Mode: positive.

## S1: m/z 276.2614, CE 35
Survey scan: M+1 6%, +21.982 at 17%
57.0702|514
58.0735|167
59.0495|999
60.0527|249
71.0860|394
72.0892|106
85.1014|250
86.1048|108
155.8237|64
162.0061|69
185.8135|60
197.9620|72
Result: Likely formula C16H34O3 ([M+H]+, ion C16H35O3+). What was isolated is the M+1 isotope of that ion. Estimated probability 0.92. It comes off at 2.9 min.

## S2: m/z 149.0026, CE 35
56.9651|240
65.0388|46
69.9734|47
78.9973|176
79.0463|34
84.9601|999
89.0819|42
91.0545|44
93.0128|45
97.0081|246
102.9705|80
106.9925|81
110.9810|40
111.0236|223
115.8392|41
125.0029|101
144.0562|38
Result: Probably not a sample metabolite as such: calcium adduct ion, CaC5H5N2O+. Estimated probability 0.70. The spectrum may be mixed. It comes off at 2.8 min.

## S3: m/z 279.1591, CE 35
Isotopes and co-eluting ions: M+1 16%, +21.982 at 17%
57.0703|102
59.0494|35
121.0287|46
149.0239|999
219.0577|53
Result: [M+H]+ of C16H22O4; probably Dibutyl phthalate, CCCCOC(=O)c1ccccc1C(=O)OCCCC or a near isomer. Class: Benzene and substituted derivatives. Estimated probability 0.82. It comes off at 2.8 min.
Chance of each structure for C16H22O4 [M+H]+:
- Dibutyl phthalate, CCCCOC(=O)c1ccccc1C(=O)OCCCC (0.82)
- Diisobutyl phthalate, CC(C)COC(=O)c1ccccc1C(=O)OCC(C)C (0.06)
- something else (0.12)
Peak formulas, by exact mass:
- m/z 57.0703 C4H9+
- m/z 121.0287 C7H5O2+ (C9H18O2 lost)
- m/z 149.0239 C8H5O3+ (C8H18O lost)

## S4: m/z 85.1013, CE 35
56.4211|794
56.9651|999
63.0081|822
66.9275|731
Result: Best ion formula, uncertain: C6H13+. Some main peaks are unassigned, so the spectrum may be mixed. The spectrum may be mixed. It comes off at 2.8 min.

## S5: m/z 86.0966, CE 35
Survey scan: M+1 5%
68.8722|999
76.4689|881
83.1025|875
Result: The ion is C5H12N+. May be an in-source fragment. Some main peaks are unassigned, so the spectrum may be mixed. It comes off at 2.8 min.

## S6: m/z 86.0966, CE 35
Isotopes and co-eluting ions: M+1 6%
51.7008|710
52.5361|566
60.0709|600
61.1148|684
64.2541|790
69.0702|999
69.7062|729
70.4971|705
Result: The ion is C5H12N+. May be an in-source fragment. Some main peaks are unassigned, so the spectrum may be mixed. It comes off at 2.7 min.

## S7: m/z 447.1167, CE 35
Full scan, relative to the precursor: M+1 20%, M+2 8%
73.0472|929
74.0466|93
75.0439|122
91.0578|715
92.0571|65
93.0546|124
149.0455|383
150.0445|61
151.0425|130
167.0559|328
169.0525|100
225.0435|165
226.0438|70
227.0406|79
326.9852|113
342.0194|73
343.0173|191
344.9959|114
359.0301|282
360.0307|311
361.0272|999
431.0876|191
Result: By mass alone: 149.0455 C5H9O5+, 93.0546 C3H9O3+, 75.0439 C3H7O2+. Formula: undetermined. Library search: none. It comes off at 2.8 min.

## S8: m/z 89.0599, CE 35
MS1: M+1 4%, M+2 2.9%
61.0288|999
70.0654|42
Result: Likely formula C4H8O2 ([M+H]+, ion C4H9O2+). Estimated probability 0.77. It comes off at 2.9 min.
Chance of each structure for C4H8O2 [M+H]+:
- Ethyl acetate, CCOC(C)=O (0.36)
- Isopropyl formate, CC(C)OC=O (0.08)
- something else (0.56)
Peak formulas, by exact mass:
- m/z 61.0288 C2H5O2+ (C2H4 lost)

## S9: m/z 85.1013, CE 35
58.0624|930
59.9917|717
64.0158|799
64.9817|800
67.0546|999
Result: Best ion formula, uncertain: C6H13+. Some main peaks are unassigned, so the spectrum may be mixed. The spectrum may be mixed. It comes off at 2.8 min.

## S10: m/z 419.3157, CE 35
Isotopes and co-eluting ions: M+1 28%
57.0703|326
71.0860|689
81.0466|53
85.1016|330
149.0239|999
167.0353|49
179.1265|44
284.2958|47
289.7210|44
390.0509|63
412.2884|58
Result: Formula candidates: C26H43O4+ 0.87. If right, neutral C26H42O4, [M+H]+. Under C26H43O4+: fragment formulas: 167.0353 C8H7O4+, 149.0239 C8H5O3+, 85.1016 C6H13+, 71.0860 C5H11+, 57.0703 C4H9+. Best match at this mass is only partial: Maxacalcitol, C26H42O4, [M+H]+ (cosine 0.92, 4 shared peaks). It comes off at 2.9 min.

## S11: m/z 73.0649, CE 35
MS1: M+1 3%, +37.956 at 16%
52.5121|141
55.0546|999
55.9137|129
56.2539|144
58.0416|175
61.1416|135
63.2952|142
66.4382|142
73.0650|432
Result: The ion is C4H9O+. Estimated probability 1.00. It comes off at 2.9 min.
Chance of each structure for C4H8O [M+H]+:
- 2-methylpropanal, CC(C)C=O (0.33)
- Butanone, CCC(C)=O (0.12)
- Butanal, CCCC=O (0.09)
- something else (0.46)
Peak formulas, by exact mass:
- m/z 55.0546 C4H7+ (H2O lost)
- m/z 73.0650 precursor

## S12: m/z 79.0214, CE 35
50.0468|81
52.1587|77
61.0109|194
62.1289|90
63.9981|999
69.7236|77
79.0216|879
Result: Likely formula C2H6OS ([M+H]+, ion C2H7OS+). Estimated probability 0.71. It comes off at 2.8 min.
Chance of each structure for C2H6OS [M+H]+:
- Dimethyl sulfoxide, C[S+](C)[O-] (0.41)
- 2-Mercaptoethanol, OCCS (0.09)
- 1-sulfanylethanol, CC(O)S (0.05)
- something else (0.45)
Peak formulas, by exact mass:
- m/z 61.0109 C2H5S+ (H2O lost)
- m/z 79.0216 precursor

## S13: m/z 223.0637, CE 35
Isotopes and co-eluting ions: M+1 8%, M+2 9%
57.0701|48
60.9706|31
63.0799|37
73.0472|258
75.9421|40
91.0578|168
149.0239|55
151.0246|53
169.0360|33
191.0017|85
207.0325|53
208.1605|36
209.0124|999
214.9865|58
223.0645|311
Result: Reads as metal adduct ion. Estimated probability 0.55. It comes off at 2.8 min.

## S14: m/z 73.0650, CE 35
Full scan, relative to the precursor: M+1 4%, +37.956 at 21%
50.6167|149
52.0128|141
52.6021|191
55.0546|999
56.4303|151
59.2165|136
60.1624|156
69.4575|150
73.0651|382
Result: Best ion formula, uncertain: C4H9O+. It comes off at 2.8 min.

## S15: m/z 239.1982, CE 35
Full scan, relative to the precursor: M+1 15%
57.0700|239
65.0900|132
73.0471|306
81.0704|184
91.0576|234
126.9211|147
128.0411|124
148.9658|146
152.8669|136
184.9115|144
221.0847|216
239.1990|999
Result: Reads as siloxane background ion. A better scan would help confirm this. Estimated probability 0.93. It comes off at 2.9 min.

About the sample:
Source: Vibrio cholerae
MS platform: Thermo Fusion Orbitrap
Method: rp pos
Material: bacterial cells
Strain: N16961 background
Sample: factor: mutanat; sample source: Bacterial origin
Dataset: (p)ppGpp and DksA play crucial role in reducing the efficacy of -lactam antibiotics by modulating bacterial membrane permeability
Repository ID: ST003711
